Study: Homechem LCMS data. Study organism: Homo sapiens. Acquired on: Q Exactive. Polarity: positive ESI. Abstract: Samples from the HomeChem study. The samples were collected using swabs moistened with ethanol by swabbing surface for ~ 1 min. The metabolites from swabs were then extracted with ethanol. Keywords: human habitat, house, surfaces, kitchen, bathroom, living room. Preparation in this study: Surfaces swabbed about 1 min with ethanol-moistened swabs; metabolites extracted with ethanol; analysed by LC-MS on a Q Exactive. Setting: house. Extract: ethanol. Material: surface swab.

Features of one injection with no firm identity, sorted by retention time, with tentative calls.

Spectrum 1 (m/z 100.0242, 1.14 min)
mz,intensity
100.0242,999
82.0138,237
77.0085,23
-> Reads as magnesium adduct ion (MgC2H6NO2+).

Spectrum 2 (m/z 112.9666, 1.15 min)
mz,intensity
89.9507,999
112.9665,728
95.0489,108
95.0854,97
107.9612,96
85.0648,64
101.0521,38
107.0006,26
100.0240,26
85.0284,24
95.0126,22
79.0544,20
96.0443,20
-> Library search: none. Formula: undetermined.

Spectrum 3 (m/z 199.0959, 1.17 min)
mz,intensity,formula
84.9597,999,
181.0854,710,C10H13O3+ (loss of H2O)
95.0490,517,C6H7O+ (loss of C4H8O3)
93.0698,213,C7H9+ (loss of C3H6O4)
121.0646,189,C8H9O+ (loss of C2H6O3)
135.0804,176,C9H11O+ (loss of CH2O2 + H2O)
153.0909,169,C9H13O2+ (loss of CH2O2)
139.0750,151,C8H11O2+ (loss of C2H4O2)
109.0649,122,C7H9O+ (loss of C3H6O3)
102.9700,111,
163.0747,106,C10H11O2+ (loss of 2 H2O)
111.0802,95,C7H11O+ (loss of C3H4O3)
188.9553,88,
140.0466,86,
166.0619,79,
99.0438,78,C5H7O2+ (loss of C5H8O2)
91.0541,75,C7H7+ (loss of C3H8O4)
132.9655,68,
137.1323,66,
199.0957,64,precursor
107.0853,60,C8H11+ (loss of C2H4O4)
160.9603,57,
-> Likely formula C10H14O4 ([M+H]+, ion C10H15O4+).
Possible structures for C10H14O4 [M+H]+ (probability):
1-(2-methyl-5-oxooxolan-2-yl)pentane-1,4-dione, CC(=O)CCC(=O)C1(C)CCC(=O)O1 (0.10)
2-[5-oxo-2-(3-oxobutyl)oxolan-2-yl]acetaldehyde, CC(=O)CCC1(CC=O)CCC(=O)O1 (0.03)
something else (0.87)

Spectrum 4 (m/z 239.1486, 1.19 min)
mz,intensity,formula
89.0596,999,C4H9O2+ (loss of C6H14O4)
84.9597,355,
133.0857,332,C6H13O3+ (loss of C4H10O3)
239.1483,113,precursor
151.0750,58,C9H11O2+ (loss of CH12O4)
125.0589,57,C7H9O2+ (loss of C3H14O4)
193.0858,55,
107.0853,53,C8H11+ (loss of C2H12O6)
175.0750,51,
133.0644,50,
179.0693,45,
165.0898,43,
91.0538,43,C7H7+ (loss of C3H16O6)
95.0490,42,C6H7O+ (loss of C4H16O5)
105.0695,42,C8H9+ (loss of C2H14O6)
119.0852,42,C9H11+ (loss of CH12O6)
177.1113,40,
221.0815,38,
221.1176,38,
102.9702,37,
179.1065,36,
212.9048,36,
-> [M+H]+ of C10H22O6; a weak lead is pentaethylene glycol, OCCOCCOCCOCCOCCO or something close to it.
Possible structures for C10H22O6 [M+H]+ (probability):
pentaethylene glycol, OCCOCCOCCOCCOCCO (0.43)
something else (0.57)

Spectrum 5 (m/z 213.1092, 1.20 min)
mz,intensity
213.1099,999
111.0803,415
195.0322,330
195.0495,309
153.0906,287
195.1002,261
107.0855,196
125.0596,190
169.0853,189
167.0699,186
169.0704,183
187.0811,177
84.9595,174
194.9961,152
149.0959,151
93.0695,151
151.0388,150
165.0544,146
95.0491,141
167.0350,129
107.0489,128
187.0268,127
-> Ion formula probably C9H18NaO4+. A better scan would help confirm this.

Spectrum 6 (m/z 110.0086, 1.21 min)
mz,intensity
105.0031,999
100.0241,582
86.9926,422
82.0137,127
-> Reads as magnesium adduct ion (MgC3H4NO2+).

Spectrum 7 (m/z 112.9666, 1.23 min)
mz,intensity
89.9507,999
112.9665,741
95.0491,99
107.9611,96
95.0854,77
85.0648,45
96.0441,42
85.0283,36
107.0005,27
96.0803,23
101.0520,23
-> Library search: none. Formula: undetermined.

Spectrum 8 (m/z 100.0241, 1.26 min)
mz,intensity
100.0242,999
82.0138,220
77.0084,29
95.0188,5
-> Reads as magnesium adduct ion (MgC2H6NO2+).

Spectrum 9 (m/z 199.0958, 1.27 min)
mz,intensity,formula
84.9596,999,
181.0855,721,C10H13O3+ (loss of H2O)
95.0490,605,C6H7O+ (loss of C4H8O3)
121.0645,225,C8H9O+ (loss of C2H6O3)
153.0909,194,C9H13O2+ (loss of CH2O2)
93.0698,189,C7H9+ (loss of C3H6O4)
111.0802,174,C7H11O+ (loss of C3H4O3)
135.0801,168,C9H11O+ (loss of CH2O2 + H2O)
139.0751,141,C8H11O2+ (loss of C2H4O2)
109.0648,128,C7H9O+ (loss of C3H6O3)
163.0747,117,C10H11O2+ (loss of 2 H2O)
199.0962,106,precursor
102.9700,102,
176.0282,100,
99.0442,91,C5H7O2+ (loss of C5H8O2)
166.0624,87,
107.0854,85,C8H11+ (loss of C2H4O4)
188.9548,79,
91.0541,73,C7H7+ (loss of C3H8O4)
160.9606,73,
140.0466,73,
137.1324,71,
-> Likely formula C10H14O4 ([M+H]+, ion C10H15O4+).

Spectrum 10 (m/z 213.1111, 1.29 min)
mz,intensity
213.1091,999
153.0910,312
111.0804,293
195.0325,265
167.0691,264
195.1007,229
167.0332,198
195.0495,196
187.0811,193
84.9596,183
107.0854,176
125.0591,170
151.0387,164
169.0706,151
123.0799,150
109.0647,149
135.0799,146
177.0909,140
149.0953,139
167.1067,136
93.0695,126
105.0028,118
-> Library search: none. Formula: undetermined. Neutral losses: H2O to 195.1007, 2 H2O to 177.0909, C2H6O to 167.0691, C2H4O2 to 153.0910. By mass alone: 167.1067 C10H15O2+, 153.0910 C9H13O2+, 135.0799 C9H11O+, 123.0799 C8H11O+, 111.0804 C7H11O+, 109.0647 C7H9O+, 107.0854 C8H11+, 93.0695 C7H9+.

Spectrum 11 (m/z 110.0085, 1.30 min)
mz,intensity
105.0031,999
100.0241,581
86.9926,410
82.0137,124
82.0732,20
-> Reads as magnesium adduct ion (MgC3H4NO2+).

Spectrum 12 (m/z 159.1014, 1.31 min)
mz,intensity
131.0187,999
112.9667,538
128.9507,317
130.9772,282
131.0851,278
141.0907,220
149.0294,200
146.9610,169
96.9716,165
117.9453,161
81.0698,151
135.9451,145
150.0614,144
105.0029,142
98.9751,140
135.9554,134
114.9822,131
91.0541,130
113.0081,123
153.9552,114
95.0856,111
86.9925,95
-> Likely formula C8H14O3 ([M+H]+, ion C8H15O3+). Much of the strong signal is not assigned to this ion.

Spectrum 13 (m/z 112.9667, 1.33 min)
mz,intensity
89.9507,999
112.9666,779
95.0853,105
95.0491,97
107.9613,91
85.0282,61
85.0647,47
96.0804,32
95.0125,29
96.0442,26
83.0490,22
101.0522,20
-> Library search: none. Formula: undetermined.

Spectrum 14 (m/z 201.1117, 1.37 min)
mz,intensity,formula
183.0323,999,
99.0440,878,C5H7O2+ (loss of C5H10O2)
84.9597,875,
81.0700,826,C6H9+ (loss of C4H8O4)
169.0128,705,
190.9879,659,
183.1012,539,C10H15O3+ (loss of H2O)
201.1098,409,precursor
127.0749,319,C7H11O2+ (loss of C3H6O2)
141.0909,292,C8H13O2+ (loss of C2H4O2)
155.1069,290,C9H15O2+ (loss of CH2O2)
95.0853,268,C7H11+ (loss of C3H6O4)
109.0646,265,C7H9O+ (loss of C3H8O3)
165.0898,256,C10H13O2+ (loss of 2 H2O)
93.0697,235,C7H9+ (loss of C3H8O4)
137.0959,217,C9H13O+ (loss of CH2O2 + H2O)
162.9933,217,
107.0491,217,C7H7O+ (loss of C3H10O3)
183.0665,215,
173.0489,210,
191.0591,194,
95.0491,178,C6H7O+ (loss of C4H10O3)
-> The ion is C10H17O4+.

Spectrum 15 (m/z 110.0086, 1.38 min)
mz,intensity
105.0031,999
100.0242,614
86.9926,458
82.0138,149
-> Reads as magnesium adduct ion (MgC3H4NO2+).

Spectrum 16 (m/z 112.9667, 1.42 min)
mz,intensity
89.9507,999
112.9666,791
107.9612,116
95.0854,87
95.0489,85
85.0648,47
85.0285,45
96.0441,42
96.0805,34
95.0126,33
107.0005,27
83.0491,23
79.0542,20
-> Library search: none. Formula: undetermined.

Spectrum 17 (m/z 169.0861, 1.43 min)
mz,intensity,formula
141.0543,999,C7H9O3+ (loss of C2H4)
169.0858,599,precursor
123.0802,455,C8H11O+ (loss of CH2O2)
109.0283,368,C6H5O2+ (loss of C3H8O)
125.0596,327,C7H9O2+ (loss of C2H4O)
126.0309,218,C6H6O3+•
109.0647,186,C7H9O+ (loss of C2H4O2)
151.0752,184,C9H11O2+ (loss of H2O)
97.0647,179,C6H9O+ (loss of C3H4O2)
95.0854,161,C7H11+ (loss of C2H2O3)
129.0394,136,
111.0439,134,C6H7O2+ (loss of C3H6O)
127.0749,133,C7H11O2+ (loss of C2H2O)
81.0335,98,C5H5O+ (loss of C4H8O2)
81.0700,98,C6H9+ (loss of C3H4O3)
143.0549,95,
141.0909,85,C8H13O2+ (loss of CO)
147.0499,82,
99.0074,77,C4H3O3+ (loss of C5H10)
105.0697,75,C8H9+ (loss of CH2O2 + H2O)
161.0655,74,
113.0595,65,C6H9O2+ (loss of C3H4O)
-> Likely formula C9H12O3 ([M+H]+, ion C9H13O3+).

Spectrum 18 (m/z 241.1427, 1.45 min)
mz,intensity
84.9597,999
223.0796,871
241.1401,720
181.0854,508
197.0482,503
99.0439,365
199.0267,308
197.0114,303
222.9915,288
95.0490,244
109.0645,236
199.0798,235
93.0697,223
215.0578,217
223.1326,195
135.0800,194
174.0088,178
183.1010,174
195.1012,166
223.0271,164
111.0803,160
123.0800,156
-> The ion is C13H21O4+. A better scan would help confirm this.

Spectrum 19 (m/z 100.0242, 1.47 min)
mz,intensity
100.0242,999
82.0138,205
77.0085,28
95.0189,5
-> Reads as magnesium adduct ion (MgC2H6NO2+).

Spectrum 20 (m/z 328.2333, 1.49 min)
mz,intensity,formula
283.1745,999,C12H27O7+ (loss of C2H7N)
89.0596,969,C4H9O2+
133.0856,691,C6H13O3+ (loss of C8H21NO4)
177.1119,225,C8H17O4+ (loss of C6H17NO3)
103.0387,122,C4H7O3+
239.1488,69,C10H23O6+ (loss of C4H11NO)
328.2335,55,precursor
87.0439,49,C4H7O2+
195.1229,39,
90.0630,33,
107.0700,31,
131.0692,28,
310.1486,26,
151.0957,25,
103.0749,23,
-> Tentatively CCOCCOCCOCCOCCOCCOCCO (C14H30O7, [M+NH4]+). Class: Organooxygen compounds.
Possible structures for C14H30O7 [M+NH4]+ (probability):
CCOCCOCCOCCOCCOCCOCCO (0.63)
something else (0.37)

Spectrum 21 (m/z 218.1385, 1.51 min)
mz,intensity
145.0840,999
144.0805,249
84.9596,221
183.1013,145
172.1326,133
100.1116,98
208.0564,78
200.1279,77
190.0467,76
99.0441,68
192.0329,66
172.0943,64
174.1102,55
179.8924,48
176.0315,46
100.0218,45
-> Ion formula probably C10H20NO4+. Much of the strong signal is not assigned to this ion.

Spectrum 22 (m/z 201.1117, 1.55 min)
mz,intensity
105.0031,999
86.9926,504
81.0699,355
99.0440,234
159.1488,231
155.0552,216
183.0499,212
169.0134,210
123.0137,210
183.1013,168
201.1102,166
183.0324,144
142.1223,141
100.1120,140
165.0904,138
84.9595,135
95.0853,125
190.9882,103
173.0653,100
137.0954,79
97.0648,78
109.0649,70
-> Ion formula probably C10H17O4+. A better scan would help confirm this. Much of the strong signal is not assigned to this ion.
